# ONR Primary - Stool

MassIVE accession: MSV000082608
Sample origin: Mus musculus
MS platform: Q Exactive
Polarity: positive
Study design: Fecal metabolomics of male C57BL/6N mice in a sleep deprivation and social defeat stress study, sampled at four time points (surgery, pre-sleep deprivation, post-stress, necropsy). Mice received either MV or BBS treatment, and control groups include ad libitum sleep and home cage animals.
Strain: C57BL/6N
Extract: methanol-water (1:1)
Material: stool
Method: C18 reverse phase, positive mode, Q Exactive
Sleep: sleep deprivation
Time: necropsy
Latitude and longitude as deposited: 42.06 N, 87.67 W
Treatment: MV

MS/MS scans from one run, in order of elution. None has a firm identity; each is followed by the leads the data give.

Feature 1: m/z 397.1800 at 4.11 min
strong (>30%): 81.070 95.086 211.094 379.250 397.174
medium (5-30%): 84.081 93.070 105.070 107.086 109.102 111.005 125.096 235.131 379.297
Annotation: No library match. No formula scored well. Small ions: 125.096 C8H13O+, 109.102 C8H13+, 107.086 C8H11+, 105.070 C8H9+, 95.086 C7H11+, 93.070 C7H9+, 84.081 C5H10N+, 81.070 C6H9+. Commonly read as 84.081 (lysine or pipecolate immonium), though other structures fit.

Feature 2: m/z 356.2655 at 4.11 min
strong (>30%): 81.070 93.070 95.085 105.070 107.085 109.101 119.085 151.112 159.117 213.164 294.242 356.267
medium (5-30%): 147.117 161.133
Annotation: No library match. No formula scored well. Small ions: 161.133 C12H17+, 151.112 C10H15O+, 147.117 C11H15+, 119.085 C9H11+, 109.101 C8H13+, 107.085 C8H11+, 105.070 C8H9+, 95.085 C7H11+, 93.070 C7H9+, 81.070 C6H9+.

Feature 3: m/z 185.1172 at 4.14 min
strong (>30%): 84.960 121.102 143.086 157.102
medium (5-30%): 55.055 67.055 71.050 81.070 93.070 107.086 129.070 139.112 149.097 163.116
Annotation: Composition C10H17O3+; not identified further. This scan alone may not settle the call.
